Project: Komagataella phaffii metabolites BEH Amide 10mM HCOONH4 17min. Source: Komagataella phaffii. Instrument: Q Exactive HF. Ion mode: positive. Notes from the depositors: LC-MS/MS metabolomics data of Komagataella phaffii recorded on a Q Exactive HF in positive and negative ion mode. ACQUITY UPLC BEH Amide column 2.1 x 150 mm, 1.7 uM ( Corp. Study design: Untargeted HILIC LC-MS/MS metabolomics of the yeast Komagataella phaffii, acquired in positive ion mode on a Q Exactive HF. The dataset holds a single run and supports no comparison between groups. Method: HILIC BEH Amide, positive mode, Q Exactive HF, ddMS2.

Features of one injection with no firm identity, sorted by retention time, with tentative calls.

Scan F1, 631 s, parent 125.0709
strong (>30%): 84.0444 [C4H6NO+ (C2H3N lost)] 125.0710 [C6H9N2O+ (precursor)]
medium (5-30%): 59.0660
Annotation: The ion is C6H9N2O+. This scan alone may not settle the call. Estimated probability 0.98.

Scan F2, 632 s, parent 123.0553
strong (>30%): 123.0553 [C6H7N2O+ (precursor)]
medium (5-30%): 80.0495 [C5H6N+ (HNCO lost)] 96.0446 [C5H6NO+ (HCN lost)] 119.9671
weak (<5%): 68.9683 91.8642
Annotation: [M+H]+ of C6H6N2O; a weak lead is Isonicotinamide, NC(=O)c1ccncc1 or something close to it. Estimated probability 0.52.
Structure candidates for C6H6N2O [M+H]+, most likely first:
Nicotinamide, NC(=O)c1cccnc1: 0.30
Isonicotinamide, NC(=O)c1ccncc1: 0.30
something else: 0.40

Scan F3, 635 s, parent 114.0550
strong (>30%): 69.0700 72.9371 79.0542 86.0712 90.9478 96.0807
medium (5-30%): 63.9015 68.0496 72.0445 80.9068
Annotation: C5H8NO2+; most likely C5H7NO2 as [M+H]+. No structure assigned.

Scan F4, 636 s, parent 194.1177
strong (>30%): 135.0439 [C8H7O2+ (C3H9N lost)] 188.9246 194.1176 [C11H16NO2+ (precursor)]
medium (5-30%): 58.0654 [C3H8N+] 170.9137
weak (<5%): 68.0070 108.9605 139.9254 140.1645 149.0599 [C9H9O2+ (C2H7N lost)]
Annotation: Tentatively (4-carboxyphenyl)methyl-trimethylazanium, C[N+](C)(C)Cc1ccc(C(=O)O)cc1 (C11H16NO2, [M]+). Estimated probability 0.67.
Structure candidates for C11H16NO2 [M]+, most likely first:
(4-carboxyphenyl)methyl-trimethylazanium, C[N+](C)(C)Cc1ccc(C(=O)O)cc1: 0.67
(3-carboxyphenyl)methyl-trimethylazanium, C[N+](C)(C)Cc1cccc(C(=O)O)c1: 0.03
something else: 0.30

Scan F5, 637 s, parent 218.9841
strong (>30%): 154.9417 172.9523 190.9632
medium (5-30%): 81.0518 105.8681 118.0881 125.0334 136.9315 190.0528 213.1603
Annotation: Reads as inorganic or metal-containing ion. Estimated probability 0.80.

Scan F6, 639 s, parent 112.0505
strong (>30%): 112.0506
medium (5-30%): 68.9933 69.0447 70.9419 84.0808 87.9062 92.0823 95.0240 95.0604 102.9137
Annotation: Tentatively Cytosine, N=c1ccnc(O)[nH]1 (C4H5N3O, [M+H]+).

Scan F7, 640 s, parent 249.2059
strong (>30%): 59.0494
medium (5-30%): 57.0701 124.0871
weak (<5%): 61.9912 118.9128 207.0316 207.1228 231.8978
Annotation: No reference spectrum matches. Ranked ion formulas (unconfirmed): C13H29O4+ (score 0.68, explains 44%). The first would be C13H28O4 as [M+H]+. Assuming C13H29O4+: main product ions: 59.0494 C3H7O+, 57.0701 C4H9+.

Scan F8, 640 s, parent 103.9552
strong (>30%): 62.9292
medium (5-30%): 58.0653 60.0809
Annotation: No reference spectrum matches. Formula: undetermined.

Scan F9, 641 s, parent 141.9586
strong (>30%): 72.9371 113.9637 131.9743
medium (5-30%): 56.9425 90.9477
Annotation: Reads as inorganic or metal-containing ion. Estimated probability 0.80.

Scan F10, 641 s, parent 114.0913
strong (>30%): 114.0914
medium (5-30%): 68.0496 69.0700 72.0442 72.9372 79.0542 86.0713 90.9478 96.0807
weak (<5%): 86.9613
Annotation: C6H12NO+; most likely C6H11NO as [M+H]+. No structure assigned.

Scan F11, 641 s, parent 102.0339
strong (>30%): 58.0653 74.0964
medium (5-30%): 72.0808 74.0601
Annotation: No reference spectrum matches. Formula: undetermined.

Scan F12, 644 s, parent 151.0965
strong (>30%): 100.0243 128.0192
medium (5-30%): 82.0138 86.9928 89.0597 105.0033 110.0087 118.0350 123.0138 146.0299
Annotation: The ion is C6H15O4+. Much of the strong signal is not assigned to this ion.

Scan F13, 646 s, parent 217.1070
strong (>30%): 111.0441 [C6H7O2+] 155.0704 [C8H11O3+ (C2H6O2 lost)] 173.0809 [C8H13O4+ (C2H4O lost)] 217.1069 [C10H17O5+ (precursor)]
medium (5-30%): 83.0490 [C5H7O+] 89.0596 [C4H9O2+] 101.0597 [C5H9O2+] 129.0549 [C6H9O3+ (C4H8O2 lost)] 199.0961 [C10H15O4+ (H2O lost)]
weak (<5%): 77.9126
Annotation: [M+H]+ of C10H16O5; a weak lead is Lactone G (AA-DEG), O=C1CCCCC(=O)OCCOCCO1 or something close to it. Estimated probability 0.62.
Structure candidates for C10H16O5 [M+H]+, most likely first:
Lactone G (AA-DEG), O=C1CCCCC(=O)OCCOCCO1: 0.34
something else: 0.66

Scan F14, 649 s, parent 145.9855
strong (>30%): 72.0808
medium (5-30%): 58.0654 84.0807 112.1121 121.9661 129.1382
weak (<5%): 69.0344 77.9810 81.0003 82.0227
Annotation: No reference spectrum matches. Formula: undetermined.

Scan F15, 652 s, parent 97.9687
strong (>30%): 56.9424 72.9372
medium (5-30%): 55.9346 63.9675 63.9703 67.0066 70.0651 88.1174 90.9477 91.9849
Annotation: Reads as inorganic or metal-containing ion. Estimated probability 0.80.

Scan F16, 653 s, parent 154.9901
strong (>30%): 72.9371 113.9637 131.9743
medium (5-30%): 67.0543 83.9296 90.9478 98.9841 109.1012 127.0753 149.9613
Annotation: Reads as inorganic or metal-containing ion. Estimated probability 0.80.

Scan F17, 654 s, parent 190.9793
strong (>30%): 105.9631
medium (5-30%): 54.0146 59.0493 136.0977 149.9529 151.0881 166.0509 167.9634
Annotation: Reads as inorganic or metal-containing ion. Estimated probability 0.80.

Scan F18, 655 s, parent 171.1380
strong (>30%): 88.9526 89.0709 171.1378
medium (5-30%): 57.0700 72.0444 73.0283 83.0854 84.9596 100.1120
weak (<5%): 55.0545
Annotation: C10H19O2+; most likely C10H18O2 as [M+H]+. No structure assigned.

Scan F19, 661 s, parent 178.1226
strong (>30%): 119.0491 [C8H7O+ (C3H9N lost)] 178.1227 [C11H16NO+ (precursor)]
medium (5-30%): 58.0652 [C3H8N+] 88.0214 154.9414 172.9523
weak (<5%): 87.9399 91.0541 [C7H7+ (C4H9NO lost)] 121.0370
Annotation: Ion formula probably C11H16NO+. Estimated probability 0.89.
Structure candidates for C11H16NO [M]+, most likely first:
trimethyl(phenacyl)azanium, C[N+](C)(C)CC(=O)c1ccccc1: 0.10
(2-formylphenyl)methyl-trimethylazanium, C[N+](C)(C)Cc1ccccc1C=O: 0.08
[(E)-2-(4-hydroxyphenyl)ethenyl]-trimethylazanium, C[N+](C)(C)C=Cc1ccc(O)cc1: 0.08
trimethyl-(4-methylbenzoyl)azanium, Cc1ccc(C(=O)[N+](C)(C)C)cc1: 0.04
something else: 0.70

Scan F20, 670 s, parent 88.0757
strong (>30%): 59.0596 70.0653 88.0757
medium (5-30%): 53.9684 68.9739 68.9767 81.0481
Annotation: C4H10NO+; most likely C4H9NO as [M+H]+. No structure assigned.

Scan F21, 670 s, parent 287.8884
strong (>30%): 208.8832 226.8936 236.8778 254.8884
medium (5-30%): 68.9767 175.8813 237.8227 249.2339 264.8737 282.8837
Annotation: Reads as inorganic or metal-containing ion. Estimated probability 0.80.

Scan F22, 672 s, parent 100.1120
strong (>30%): 55.0544 [C4H7+ (C2H7N lost)] 72.0445 83.0854 [C6H11+ (NH3 lost)] 100.1122 [C6H14N+ (precursor)]
medium (5-30%): 52.9801 53.0600 56.0498 [C3H6N+ (C3H8 lost)] 58.0291 69.0302 89.9327
Annotation: Tentatively Cyclohexylamine, NC1CCCCC1 (C6H13N, [M+H]+). Estimated probability 0.52.
Structure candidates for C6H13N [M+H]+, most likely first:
Cyclohexylamine, NC1CCCCC1: 0.52
something else: 0.48

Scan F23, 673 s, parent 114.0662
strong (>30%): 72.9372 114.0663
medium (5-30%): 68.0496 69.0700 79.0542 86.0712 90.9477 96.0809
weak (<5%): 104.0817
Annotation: Ion formula probably C4H8N3O+.

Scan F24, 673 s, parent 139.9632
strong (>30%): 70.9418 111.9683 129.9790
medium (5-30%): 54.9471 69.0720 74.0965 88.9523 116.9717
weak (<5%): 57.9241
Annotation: Reads as inorganic or metal-containing ion. Estimated probability 0.80.

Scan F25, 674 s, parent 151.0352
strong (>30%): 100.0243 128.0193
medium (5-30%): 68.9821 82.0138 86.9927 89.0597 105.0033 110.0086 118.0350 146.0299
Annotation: Likely magnesium adduct ion: MgC5H7N2O2+. Estimated probability 0.60.

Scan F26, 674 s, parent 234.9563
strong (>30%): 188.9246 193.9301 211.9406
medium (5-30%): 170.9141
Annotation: Reads as inorganic or metal-containing ion. Estimated probability 0.80.

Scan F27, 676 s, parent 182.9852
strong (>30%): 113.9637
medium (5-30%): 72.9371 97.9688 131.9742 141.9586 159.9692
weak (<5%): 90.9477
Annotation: Reads as inorganic or metal-containing ion. Estimated probability 0.80.

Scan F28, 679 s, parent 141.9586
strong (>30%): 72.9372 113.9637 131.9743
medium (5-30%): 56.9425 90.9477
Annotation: Reads as inorganic or metal-containing ion. Estimated probability 0.80.

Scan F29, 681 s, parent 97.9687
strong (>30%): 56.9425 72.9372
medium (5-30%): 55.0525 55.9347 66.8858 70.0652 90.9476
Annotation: Reads as inorganic or metal-containing ion. Estimated probability 0.80.

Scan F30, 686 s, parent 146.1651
strong (>30%): 72.0808 [C4H10N+ from *CCCCN] 112.1122
medium (5-30%): 58.0653 [C3H8N+ (C4H12N2 lost)] 59.9083 83.9652 84.0809 121.9659 122.9697 123.9644 132.1584
Annotation: Likely spermidine, NCCCCNCCCN (C7H19N3, [M+H]+). Likely class: Organonitrogen compounds. Estimated probability 0.80.
Structure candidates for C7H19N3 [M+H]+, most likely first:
spermidine, NCCCCNCCCN: 0.80
something else: 0.20
